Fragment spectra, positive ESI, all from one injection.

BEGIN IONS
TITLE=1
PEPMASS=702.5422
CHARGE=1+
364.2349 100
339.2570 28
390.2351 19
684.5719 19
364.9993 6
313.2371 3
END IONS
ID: Composition C39H77NO7P+; not identified further. A better scan would help confirm this. Retention 59.2 min.

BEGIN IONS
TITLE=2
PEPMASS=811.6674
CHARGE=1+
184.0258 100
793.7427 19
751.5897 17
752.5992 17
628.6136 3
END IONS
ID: Ion formula probably C47H92N2O6P+. This ion alone may not settle the call. Retention 59.2 min.

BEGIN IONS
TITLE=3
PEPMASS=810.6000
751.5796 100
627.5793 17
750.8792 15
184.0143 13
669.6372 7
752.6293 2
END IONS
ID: Ion formula probably C46H85NO8P+. A better scan would help confirm this. Some main peaks are unassigned, so the spectrum may be mixed. Retention 59.2 min.

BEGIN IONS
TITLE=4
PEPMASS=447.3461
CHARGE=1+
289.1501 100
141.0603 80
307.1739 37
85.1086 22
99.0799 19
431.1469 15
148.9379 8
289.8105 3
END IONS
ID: Ion formula probably C28H47O4+. Some main peaks are unassigned, so the spectrum may be mixed. Retention 59.6 min.

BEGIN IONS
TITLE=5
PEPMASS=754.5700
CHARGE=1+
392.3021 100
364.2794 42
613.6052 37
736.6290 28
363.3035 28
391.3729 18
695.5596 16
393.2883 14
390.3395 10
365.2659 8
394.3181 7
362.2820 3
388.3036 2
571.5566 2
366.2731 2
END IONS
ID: Ion formula probably C43H81NO7P+. A better scan would help confirm this. Retention 59.6 min.

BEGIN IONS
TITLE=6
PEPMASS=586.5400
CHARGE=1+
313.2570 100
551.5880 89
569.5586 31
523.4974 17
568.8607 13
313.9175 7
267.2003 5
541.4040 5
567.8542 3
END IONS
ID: Ion formula probably C35H72NO5+. Some main peaks are unassigned, so the spectrum may be mixed. Retention 59.7 min.

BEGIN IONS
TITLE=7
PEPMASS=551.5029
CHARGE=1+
551.5031 100 C35H67O4+ precursor
95.0857 75 C7H11+
109.1013 55 C8H13+
239.2370 34 C16H31O+
123.1169 31 C9H15+
97.1013 24 C7H13+
137.1326 15 C10H17+
111.1169 8 C8H15+
221.2263 7 C16H29+
151.1482 6 C11H19+
165.1637 5 C12H21+
125.1326 5 C9H17+
495.2660 3
439.2030 3
139.1482 2
99.0805 2
END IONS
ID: Composition C35H67O4+; not identified further. Class: Glycerolipids. (p = 1.00). Retention 59.7 min.

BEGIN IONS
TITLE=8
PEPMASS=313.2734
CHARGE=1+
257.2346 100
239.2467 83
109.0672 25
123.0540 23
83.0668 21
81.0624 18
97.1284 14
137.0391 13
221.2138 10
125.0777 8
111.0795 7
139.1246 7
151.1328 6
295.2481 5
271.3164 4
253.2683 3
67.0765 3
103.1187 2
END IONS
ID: Composition C19H37O3+; not identified further. A better scan would help confirm this. Some main peaks are unassigned, so the spectrum may be mixed. Retention 59.7 min.

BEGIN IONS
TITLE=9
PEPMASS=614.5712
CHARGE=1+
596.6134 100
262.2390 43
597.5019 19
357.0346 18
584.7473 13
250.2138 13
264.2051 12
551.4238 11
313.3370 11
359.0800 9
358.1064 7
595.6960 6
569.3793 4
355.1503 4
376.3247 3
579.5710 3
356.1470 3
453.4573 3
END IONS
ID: Ion formula probably C37H76NO5+. Some main peaks are unassigned, so the spectrum may be mixed. Retention 59.7 min.

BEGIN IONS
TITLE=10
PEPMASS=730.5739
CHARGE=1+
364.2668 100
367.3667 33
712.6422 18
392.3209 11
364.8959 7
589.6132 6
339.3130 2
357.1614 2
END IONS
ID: Composition C41H81NO7P+; not identified further. A better scan would help confirm this. Retention 59.7 min.

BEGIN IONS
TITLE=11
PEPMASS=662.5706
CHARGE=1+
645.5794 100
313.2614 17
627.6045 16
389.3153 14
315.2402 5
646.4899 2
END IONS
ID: Ion formula probably C41H76NO5+. Some main peaks are unassigned, so the spectrum may be mixed. Retention 59.7 min.

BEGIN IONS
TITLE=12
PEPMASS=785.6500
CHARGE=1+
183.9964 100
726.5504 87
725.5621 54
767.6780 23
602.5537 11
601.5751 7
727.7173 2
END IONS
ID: Ion formula probably C45H90N2O6P+. A better scan would help confirm this. Some main peaks are unassigned, so the spectrum may be mixed. Retention 59.8 min.

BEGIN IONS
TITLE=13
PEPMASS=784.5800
146.9819 100 C2H5NaO4P+
601.5164 83 C37H70NaO4+ (loss of C5H14NO4P)
184.0733 56
579.5345 49
725.5069 48 C39H75NaO8P+ (loss of C3H9N)
784.5825 29 C42H84NNaO8P+ precursor
441.2378 5 C21H39NaO6P+
309.2788 4
185.0769 2
END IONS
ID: Ion formula probably C42H84NNaO8P+. Class: Glycerophospholipids. (p = 0.63). Retention 59.8 min.

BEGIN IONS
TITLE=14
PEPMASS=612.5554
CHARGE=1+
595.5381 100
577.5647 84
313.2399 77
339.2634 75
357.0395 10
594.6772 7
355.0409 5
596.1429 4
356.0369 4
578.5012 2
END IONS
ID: Ion formula probably C37H74NO5+. A better scan would help confirm this. Some main peaks are unassigned, so the spectrum may be mixed. Retention 60.0 min.

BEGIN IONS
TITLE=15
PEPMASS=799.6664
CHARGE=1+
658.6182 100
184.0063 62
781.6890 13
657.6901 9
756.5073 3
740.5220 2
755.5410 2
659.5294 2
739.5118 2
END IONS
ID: A weak lead: PE-Cer 44:2;O2, C46H91N2O6P, [M+H]+. A better scan would help confirm this. (p = 0.67). Retention 60.1 min.

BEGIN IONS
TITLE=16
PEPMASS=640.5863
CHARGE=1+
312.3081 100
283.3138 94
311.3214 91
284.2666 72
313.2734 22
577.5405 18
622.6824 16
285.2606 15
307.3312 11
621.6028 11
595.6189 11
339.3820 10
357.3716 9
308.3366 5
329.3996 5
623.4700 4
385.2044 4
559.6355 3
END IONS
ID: Ion formula probably C39H78NO5+. Retention 60.1 min.

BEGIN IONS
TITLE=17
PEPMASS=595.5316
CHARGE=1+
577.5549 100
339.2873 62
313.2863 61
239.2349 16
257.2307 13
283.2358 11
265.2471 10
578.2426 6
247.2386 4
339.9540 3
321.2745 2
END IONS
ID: Ion formula probably C37H71O5+. A better scan would help confirm this. Retention 60.2 min.

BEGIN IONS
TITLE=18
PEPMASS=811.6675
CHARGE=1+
184.0377 100
752.5940 63 C42H84NNaO6P+ (loss of C3H9N)
751.6035 46
793.7275 40
628.5945 9
627.6790 8
184.7863 4
631.6933 3
753.5732 3
670.6987 3
END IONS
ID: Ion formula probably C45H93N2NaO6P+. A better scan would help confirm this. (p = 0.69). Retention 60.2 min.

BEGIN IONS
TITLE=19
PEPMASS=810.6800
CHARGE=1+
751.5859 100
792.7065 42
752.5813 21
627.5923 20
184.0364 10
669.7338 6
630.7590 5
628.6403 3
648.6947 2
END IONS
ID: Ion formula probably C48H92NO8+. A better scan would help confirm this. Some main peaks are unassigned, so the spectrum may be mixed. Retention 60.2 min.

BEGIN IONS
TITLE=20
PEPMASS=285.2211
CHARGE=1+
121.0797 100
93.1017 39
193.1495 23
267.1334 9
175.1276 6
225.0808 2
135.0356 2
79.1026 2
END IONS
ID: Composition C20H29O+; not identified further. A better scan would help confirm this. Some main peaks are unassigned, so the spectrum may be mixed. Retention 60.3 min.

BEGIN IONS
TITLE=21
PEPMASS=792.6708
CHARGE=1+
264.2688 100 C18H34N+
265.2722 54
252.2687 14 C17H34N+
282.2795 12 C18H36NO+
253.2721 7
283.2826 7
184.0733 6
615.6273 3
END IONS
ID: A weak lead: HexCer 42:2;O2, C48H91NO8, [M+H-H2O]+. (p = 0.51). Retention 60.3 min.

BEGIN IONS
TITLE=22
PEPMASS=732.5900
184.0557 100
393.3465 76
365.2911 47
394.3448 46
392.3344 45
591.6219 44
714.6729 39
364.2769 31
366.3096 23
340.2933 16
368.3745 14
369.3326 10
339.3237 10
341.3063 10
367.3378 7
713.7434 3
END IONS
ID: Ion formula probably C41H83NO7P+. A better scan would help confirm this. Retention 60.3 min.

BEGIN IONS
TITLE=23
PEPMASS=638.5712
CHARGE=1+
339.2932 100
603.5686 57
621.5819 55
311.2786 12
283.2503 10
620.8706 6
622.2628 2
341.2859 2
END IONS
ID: Ion formula probably C39H76NO5+. Some main peaks are unassigned, so the spectrum may be mixed. Retention 60.4 min.

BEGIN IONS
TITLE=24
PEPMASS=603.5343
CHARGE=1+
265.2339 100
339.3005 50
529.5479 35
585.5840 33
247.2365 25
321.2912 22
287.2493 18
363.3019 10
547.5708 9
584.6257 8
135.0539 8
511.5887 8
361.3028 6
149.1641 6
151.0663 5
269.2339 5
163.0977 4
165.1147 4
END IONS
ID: Ion formula probably C39H71O4+. A better scan would help confirm this. Some main peaks are unassigned, so the spectrum may be mixed. Retention 60.4 min.

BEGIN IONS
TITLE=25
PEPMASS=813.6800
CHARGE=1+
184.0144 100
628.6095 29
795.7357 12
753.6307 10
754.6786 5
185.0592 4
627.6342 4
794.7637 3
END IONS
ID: Ion formula probably C47H94N2O6P+. This ion alone may not settle the call. Retention 60.5 min.

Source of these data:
Sample origin: Mus musculus
Mass spectrometer: LTQ Orbitrap Velos
Material: lung
Method: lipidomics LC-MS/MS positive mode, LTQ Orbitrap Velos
Time: 7 days
Data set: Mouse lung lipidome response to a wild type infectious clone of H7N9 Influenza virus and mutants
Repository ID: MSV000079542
